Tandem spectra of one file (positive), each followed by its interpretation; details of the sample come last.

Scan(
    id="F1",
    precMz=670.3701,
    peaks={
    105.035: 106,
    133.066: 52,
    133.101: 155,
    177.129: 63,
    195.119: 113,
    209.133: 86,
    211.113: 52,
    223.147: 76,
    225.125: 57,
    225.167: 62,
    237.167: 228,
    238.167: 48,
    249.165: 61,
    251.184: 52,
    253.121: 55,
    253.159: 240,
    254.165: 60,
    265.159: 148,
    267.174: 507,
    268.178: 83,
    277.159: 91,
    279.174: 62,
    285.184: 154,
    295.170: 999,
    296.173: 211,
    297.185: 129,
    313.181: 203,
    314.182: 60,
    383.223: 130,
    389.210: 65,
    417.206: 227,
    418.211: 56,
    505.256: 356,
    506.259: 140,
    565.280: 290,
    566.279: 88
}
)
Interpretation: Formula candidates: C34H57NO10P+ 0.25. RT = 515 s

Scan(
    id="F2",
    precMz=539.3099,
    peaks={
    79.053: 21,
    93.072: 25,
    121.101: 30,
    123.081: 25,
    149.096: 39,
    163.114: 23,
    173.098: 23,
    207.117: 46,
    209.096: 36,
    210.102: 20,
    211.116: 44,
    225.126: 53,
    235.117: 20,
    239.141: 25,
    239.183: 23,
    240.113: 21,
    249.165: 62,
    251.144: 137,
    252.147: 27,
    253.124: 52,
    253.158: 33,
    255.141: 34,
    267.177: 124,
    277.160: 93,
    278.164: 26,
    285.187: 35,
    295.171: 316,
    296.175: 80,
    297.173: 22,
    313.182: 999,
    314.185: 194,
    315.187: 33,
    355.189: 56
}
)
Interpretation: Best ion formula, uncertain: C31H43N2O6+. This ion alone may not settle the call. RT = 456 s.
Peak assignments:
  207.117 C16H15+
  211.116 C8H19O6+
  225.126 C16H17O+
  249.165 C19H21+
  251.144 C18H19O+
  253.124 C17H17O2+
  277.160 C20H21O+
  295.171 C20H23O2+

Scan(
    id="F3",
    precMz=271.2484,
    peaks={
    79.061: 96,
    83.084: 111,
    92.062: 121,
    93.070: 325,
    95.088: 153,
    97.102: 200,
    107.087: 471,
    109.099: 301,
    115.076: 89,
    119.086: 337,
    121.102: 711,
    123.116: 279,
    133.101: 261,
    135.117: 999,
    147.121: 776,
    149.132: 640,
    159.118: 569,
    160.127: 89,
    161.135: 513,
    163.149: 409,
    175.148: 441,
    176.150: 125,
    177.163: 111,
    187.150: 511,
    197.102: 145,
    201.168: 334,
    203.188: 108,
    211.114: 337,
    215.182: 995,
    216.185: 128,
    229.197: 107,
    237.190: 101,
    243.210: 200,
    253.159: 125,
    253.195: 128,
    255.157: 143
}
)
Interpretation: Low-mass fragments fit 97.102 C7H13+. RT = 563 s

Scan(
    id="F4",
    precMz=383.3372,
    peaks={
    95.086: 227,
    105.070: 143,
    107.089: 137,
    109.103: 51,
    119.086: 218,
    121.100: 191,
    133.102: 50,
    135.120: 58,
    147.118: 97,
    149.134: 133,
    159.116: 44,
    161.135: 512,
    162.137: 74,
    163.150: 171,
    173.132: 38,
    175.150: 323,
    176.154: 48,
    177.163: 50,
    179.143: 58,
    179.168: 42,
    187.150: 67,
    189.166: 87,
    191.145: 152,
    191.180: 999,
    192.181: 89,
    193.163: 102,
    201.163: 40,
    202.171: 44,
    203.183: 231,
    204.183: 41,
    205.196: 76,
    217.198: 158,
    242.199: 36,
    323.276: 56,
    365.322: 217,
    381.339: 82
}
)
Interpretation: Low-mass fragments fit 149.134 C11H17+, 95.086 C7H11+. RT = 547 s

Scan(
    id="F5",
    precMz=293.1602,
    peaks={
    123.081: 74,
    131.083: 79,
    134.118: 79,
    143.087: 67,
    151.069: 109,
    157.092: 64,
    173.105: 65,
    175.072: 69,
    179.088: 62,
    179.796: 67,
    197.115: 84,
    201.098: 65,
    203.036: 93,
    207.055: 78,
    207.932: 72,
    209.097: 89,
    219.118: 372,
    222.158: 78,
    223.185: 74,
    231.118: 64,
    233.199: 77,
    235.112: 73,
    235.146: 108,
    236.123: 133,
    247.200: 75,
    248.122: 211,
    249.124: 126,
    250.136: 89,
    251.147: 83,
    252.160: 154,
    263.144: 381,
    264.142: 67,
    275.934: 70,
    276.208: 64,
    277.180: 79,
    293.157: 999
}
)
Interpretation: Losses from the precursor: C2H2O to 251.147. Low-mass fragments fit 134.118 C6H16NO2+. RT = 450 s

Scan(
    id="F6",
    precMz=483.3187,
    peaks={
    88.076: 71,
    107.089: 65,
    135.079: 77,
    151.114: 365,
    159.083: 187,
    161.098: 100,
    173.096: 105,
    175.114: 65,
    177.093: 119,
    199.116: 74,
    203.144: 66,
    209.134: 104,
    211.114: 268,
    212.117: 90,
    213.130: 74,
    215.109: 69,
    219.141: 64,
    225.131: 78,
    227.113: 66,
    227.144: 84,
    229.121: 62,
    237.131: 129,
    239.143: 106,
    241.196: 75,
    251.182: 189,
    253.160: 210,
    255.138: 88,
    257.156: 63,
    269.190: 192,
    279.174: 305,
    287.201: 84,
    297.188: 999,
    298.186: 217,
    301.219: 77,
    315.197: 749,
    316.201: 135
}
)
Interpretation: Low-mass fragments fit 88.076 C4H10NO+. RT = 558 s

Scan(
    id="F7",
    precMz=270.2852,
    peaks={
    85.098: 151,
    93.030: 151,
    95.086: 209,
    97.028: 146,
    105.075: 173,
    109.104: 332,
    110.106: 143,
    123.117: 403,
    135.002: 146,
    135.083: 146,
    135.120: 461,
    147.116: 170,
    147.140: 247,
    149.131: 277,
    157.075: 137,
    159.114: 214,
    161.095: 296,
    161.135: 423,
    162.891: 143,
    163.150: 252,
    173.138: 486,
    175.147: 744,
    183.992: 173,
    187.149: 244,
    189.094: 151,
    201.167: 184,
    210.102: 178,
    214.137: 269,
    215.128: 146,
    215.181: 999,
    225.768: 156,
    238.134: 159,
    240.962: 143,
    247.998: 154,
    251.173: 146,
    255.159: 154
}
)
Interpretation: Unassigned. RT = 557 s

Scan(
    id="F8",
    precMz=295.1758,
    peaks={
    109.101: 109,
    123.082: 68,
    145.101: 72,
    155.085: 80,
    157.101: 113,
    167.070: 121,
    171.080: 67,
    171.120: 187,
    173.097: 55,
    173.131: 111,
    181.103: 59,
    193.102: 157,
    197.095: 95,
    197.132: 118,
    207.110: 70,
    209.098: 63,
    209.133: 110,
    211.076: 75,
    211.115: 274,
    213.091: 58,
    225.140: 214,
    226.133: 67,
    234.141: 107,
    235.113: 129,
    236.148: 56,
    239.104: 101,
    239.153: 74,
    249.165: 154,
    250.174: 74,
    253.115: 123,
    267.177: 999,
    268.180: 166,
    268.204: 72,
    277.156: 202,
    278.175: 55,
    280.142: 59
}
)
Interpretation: Formula candidates: C17H27O2S+ 0.18. RT = 466 s

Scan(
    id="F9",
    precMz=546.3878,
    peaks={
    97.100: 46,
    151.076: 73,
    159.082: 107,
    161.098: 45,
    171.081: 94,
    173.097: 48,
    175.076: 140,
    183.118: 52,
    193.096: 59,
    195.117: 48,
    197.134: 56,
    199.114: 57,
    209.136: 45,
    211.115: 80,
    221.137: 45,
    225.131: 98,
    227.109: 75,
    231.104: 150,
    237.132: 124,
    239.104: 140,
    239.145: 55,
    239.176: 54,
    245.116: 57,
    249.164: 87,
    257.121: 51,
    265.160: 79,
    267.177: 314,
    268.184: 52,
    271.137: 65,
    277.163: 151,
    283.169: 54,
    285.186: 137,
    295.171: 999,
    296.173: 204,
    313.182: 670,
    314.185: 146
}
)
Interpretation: Formula candidates: C27H58NNaO6P+ 0.24. RT = 486 s

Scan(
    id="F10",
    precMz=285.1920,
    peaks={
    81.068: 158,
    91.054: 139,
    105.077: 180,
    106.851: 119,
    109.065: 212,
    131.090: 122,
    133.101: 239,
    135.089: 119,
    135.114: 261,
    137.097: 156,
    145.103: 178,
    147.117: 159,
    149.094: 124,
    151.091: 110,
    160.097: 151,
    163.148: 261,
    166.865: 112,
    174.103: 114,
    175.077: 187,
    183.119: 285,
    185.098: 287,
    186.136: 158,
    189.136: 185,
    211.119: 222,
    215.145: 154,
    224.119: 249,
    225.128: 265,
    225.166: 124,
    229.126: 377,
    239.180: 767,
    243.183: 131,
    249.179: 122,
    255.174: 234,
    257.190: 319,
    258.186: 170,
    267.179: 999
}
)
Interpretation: Losses from the precursor: H2O to 267.179, C2H2O to 243.183. Low-mass fragments fit 137.097 C9H13O+. RT = 538 s

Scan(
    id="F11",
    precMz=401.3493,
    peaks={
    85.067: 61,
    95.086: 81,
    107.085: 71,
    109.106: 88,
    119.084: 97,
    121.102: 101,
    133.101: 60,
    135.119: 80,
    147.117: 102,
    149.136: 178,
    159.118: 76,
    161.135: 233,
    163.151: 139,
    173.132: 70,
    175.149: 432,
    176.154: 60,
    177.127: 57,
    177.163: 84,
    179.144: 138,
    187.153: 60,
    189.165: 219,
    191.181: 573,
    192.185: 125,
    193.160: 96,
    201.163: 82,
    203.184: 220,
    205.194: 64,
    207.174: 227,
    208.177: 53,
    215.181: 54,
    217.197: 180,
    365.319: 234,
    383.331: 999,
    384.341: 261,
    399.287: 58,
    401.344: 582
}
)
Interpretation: Low-mass fragments fit 121.102 C9H13+. RT = 551 s

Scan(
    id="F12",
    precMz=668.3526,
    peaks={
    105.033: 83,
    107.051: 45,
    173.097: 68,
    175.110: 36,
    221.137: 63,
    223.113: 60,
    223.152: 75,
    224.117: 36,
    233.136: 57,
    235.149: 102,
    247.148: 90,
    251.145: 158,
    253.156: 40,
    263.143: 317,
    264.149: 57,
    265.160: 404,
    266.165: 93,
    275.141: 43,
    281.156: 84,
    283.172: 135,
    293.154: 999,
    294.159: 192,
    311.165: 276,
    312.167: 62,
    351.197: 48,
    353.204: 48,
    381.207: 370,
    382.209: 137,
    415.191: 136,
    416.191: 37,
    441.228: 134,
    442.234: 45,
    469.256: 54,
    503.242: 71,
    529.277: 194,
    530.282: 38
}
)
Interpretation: Formula candidates: C34H55NO10P+ 0.19; C30H54NO15+ 0.10. RT = 435 s

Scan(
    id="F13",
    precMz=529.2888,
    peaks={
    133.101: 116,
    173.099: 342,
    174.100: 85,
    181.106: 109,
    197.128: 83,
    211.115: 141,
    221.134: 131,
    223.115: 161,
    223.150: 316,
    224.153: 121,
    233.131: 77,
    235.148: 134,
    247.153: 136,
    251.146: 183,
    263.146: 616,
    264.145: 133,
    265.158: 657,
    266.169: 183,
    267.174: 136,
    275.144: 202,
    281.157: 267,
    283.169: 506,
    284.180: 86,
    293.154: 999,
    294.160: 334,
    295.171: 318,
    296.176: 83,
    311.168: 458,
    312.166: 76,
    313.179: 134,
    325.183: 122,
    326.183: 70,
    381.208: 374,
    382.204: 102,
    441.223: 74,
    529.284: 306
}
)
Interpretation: Best ion formula, uncertain: C29H41N2O7+. This ion alone may not settle the call. RT = 437 s.
Peak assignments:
  133.101 C10H13+
  181.106 C7H17O5+
  197.128 C10H17N2O2+
  211.115 C8H19O6+
  221.134 C17H17+
  223.115 C9H19O6+
  223.150 C17H19+
  233.131 C18H17+
  235.148 C18H19+
  247.153 C12H23O5+
  251.146 C11H23O6+
  263.146 C12H23O6+
  264.145 C11H22NO6+
  265.158 C19H21O+
  267.174 C19H23O+
  275.144 C20H19O+
  281.157 C12H25O7+
  283.169 C19H23O2+
  293.154 C20H21O2+
  313.179 C20H25O3+
  381.208 C24H29O4+ (C5H12N2O3 lost)
  441.223 C26H33O6+ (C3H8N2O lost)
  529.284 C29H41N2O7+ (precursor)

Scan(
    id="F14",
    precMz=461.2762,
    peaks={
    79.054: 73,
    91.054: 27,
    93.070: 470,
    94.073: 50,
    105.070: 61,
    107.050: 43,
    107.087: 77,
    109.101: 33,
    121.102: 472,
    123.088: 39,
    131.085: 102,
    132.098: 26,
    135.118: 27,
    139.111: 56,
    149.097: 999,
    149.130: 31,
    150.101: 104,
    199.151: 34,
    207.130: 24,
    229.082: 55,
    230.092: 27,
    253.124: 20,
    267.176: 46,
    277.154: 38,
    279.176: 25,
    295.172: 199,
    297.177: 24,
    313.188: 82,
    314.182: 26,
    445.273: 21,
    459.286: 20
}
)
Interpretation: Low-mass fragments fit 121.102 C9H13+, 107.087 C8H11+. RT = 461 s

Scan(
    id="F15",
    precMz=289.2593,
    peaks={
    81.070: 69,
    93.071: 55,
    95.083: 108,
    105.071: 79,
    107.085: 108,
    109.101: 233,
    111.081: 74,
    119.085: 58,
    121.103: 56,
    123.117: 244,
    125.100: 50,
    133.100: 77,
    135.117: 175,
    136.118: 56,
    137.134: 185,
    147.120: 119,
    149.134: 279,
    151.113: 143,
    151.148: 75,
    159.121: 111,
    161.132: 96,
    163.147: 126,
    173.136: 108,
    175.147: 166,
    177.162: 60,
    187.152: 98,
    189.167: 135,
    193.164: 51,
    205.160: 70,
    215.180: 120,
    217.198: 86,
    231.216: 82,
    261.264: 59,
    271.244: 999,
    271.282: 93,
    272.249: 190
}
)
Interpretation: Low-mass fragments fit 137.134 C10H17+, 123.117 C9H15+. RT = 559 s

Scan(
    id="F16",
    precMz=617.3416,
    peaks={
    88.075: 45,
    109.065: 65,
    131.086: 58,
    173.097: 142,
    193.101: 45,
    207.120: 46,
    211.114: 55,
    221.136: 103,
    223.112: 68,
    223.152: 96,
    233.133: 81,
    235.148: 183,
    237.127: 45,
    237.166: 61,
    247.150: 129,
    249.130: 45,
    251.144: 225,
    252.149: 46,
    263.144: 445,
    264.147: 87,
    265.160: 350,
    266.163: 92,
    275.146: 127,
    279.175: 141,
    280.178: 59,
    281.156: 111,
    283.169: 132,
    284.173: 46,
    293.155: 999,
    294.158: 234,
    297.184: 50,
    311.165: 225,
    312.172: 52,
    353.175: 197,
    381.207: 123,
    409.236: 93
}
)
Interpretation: Best ion formula, uncertain: C33H49N2O9+. This ion alone may not settle the call. RT = 484 s.
Peak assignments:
  88.075 C4H10NO+
  109.065 C7H9O+
  131.086 C10H11+
  173.097 C12H13O+
  193.101 C15H13+
  211.114 C15H15O+
  223.112 C16H15O+
  223.152 C10H23O5+
  233.133 C18H17+
  235.148 C18H19+
  237.127 C17H17O+
  237.166 C18H21+
  247.150 C19H19+
  249.130 C18H17O+
  251.144 C18H19O+
  263.144 C19H19O+
  265.160 C19H21O+
  279.175 C20H23O+
  283.169 C19H23O2+
  293.155 C20H21O2+
  297.184 C20H25O2+
  311.165 C20H23O3+
  312.172 C23H22N+
  353.175 C22H25O4+

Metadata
Organism or sample type: Euphorbia myrsinites
Instrument: Maxis II q-TOF
Preparation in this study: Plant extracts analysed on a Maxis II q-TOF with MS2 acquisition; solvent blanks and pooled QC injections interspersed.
Run details: material: stem
Title: Various plant parts
Tags: Euphorbia, LC-MS
Repository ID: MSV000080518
